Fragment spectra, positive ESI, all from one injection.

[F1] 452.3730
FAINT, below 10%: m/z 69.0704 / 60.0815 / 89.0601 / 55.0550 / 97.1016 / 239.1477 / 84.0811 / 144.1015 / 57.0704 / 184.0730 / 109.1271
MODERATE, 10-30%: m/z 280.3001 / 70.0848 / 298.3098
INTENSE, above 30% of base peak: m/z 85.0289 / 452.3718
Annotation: Ranked ion formulas (unconfirmed): C27H50NO4+, score 0.80. Under C27H50NO4+: assigned ions: 280.3001 C19H38N+, 85.0289 C4H5O2+, 69.0704 C5H9+, 60.0815 C3H10N+, 55.0550 C4H7+. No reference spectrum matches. Elutes at 6.9 min.

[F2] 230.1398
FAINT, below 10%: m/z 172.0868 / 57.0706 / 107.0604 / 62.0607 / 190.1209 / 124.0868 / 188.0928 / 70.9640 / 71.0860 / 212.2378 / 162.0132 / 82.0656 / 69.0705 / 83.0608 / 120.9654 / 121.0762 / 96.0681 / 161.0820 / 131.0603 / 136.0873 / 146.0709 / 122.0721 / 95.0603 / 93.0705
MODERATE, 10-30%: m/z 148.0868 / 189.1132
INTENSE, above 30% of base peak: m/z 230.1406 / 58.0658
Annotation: The ion is C12H16N5+. A better scan would help confirm this. Elutes at 12.0 min.
Peak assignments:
- 57.0706 = C4H9+
- 58.0658 = C3H8N+
- 69.0705 = C5H9+
- 71.0860 = C5H11+
- 82.0656 = C5H8N+
- 83.0608 = C4H7N2+
- 107.0604 = C6H7N2+
- 124.0868 = C6H10N3+
- 148.0868 = C8H10N3+ loss of C4H6N2
- 172.0868 = C10H10N3+ loss of C2H6N2
- 188.0928 = C9H10N5+ loss of C3H6
- 189.1132 = C10H13N4+ loss of C2H3N
- 190.1209 = C10H14N4+•
- 230.1406 = C12H16N5+ (precursor)

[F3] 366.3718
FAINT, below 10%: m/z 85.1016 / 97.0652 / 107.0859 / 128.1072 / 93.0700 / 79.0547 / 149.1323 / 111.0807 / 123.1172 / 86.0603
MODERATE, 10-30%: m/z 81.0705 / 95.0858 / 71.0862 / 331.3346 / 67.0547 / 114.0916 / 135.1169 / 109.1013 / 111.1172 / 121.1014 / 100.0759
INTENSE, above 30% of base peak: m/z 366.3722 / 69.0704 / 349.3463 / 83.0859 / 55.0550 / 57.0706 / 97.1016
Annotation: Likely formula C24H47NO ([M+H]+, ion C24H48NO+). Class: Fatty Acyls. Elutes at 10.0 min.
Peak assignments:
- 55.0550 = C4H7+
- 57.0706 = C4H9+
- 67.0547 = C5H7+
- 69.0704 = C5H9+
- 71.0862 = C5H11+
- 79.0547 = C6H7+
- 81.0705 = C6H9+
- 83.0859 = C6H11+
- 85.1016 = C6H13+
- 86.0603 = C4H8NO+
- 93.0700 = C7H9+
- 95.0858 = C7H11+
- 97.0652 = C6H9O+
- 97.1016 = C7H13+
- 100.0759 = C5H10NO+
- 107.0859 = C8H11+
- 109.1013 = C8H13+
- 111.0807 = C7H11O+
- 111.1172 = C8H15+
- 114.0916 = C6H12NO+
- 121.1014 = C9H13+
- 123.1172 = C9H15+
- 128.1072 = C7H14NO+
- 135.1169 = C10H15+
- 149.1323 = C11H17+
- 349.3463 = C24H45O+ loss of NH3
- 366.3722 = C24H48NO+ (precursor)

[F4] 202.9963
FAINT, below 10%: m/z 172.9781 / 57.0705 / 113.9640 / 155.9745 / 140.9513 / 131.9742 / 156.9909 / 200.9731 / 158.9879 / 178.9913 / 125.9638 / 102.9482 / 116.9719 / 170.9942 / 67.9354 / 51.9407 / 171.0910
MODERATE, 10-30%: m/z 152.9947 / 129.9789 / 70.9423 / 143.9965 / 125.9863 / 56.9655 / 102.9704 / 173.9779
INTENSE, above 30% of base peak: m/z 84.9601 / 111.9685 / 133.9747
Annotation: Reads as inorganic or metal-containing ion. Elutes at 12.1 min.

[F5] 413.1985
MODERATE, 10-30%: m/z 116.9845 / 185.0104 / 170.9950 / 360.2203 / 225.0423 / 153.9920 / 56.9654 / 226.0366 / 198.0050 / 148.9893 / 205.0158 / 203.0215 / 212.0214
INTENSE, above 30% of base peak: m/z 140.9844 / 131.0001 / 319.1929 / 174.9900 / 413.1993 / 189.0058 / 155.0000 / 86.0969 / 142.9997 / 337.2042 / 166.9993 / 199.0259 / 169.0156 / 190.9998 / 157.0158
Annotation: By mass alone: 86.0969 C5H12N+. No confident formula. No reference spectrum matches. Elutes at 8.5 min.

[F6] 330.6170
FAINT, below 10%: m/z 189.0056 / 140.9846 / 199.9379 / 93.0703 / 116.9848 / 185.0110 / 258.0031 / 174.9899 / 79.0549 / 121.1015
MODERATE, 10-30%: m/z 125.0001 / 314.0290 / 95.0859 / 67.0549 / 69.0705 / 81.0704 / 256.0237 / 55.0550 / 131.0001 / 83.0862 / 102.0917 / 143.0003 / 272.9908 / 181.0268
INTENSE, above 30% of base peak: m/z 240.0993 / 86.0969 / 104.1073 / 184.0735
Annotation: By mass alone: 121.1015 C9H13+, 104.1073 C5H14NO+, 102.0917 C5H12NO+, 95.0859 C7H11+, 93.0703 C7H9+, 86.0969 C5H12N+, 83.0862 C6H11+, 81.0704 C6H9+, 79.0549 C6H7+, 69.0705 C5H9+, 67.0549 C5H7+, 55.0550 C4H7+. No confident formula. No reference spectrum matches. Elutes at 6.8 min.

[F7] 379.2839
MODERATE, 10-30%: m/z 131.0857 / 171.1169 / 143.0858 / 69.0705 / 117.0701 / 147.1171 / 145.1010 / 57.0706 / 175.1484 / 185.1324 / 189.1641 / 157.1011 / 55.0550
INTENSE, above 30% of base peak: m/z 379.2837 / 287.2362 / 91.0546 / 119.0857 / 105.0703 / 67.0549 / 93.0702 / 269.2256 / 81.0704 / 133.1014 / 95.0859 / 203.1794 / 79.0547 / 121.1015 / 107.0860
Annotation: The ion is C23H39O4+. Class: Glycerolipids. Elutes at 7.7 min.
Peak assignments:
- 55.0550 = C4H7+
- 57.0706 = C4H9+
- 67.0549 = C5H7+
- 69.0705 = C5H9+
- 79.0547 = C6H7+
- 81.0704 = C6H9+
- 91.0546 = C7H7+
- 93.0702 = C7H9+
- 95.0859 = C7H11+
- 105.0703 = C8H9+
- 107.0860 = C8H11+
- 117.0701 = C9H9+
- 119.0857 = C9H11+
- 121.1015 = C9H13+
- 131.0857 = C10H11+
- 133.1014 = C10H13+
- 143.0858 = C11H11+
- 145.1010 = C11H13+
- 147.1171 = C11H15+
- 157.1011 = C12H13+
- 171.1169 = C13H15+
- 175.1484 = C13H19+
- 185.1324 = C14H17+
- 189.1641 = C14H21+
- 203.1794 = C15H23+
- 379.2837 = C23H39O4+ (precursor)

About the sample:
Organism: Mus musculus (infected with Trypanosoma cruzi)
Acquired on: Q Exactive
Preparation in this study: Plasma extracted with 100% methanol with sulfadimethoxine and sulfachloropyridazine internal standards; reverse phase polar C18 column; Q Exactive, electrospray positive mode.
This injection: method: polar C18, positive mode, Q Exactive; material: blood plasma; extract: methanol (100%); health: chronic Chagas disease; treatment: untreated; latitude and longitude as deposited: 35.19 N, 97.44 W
Study: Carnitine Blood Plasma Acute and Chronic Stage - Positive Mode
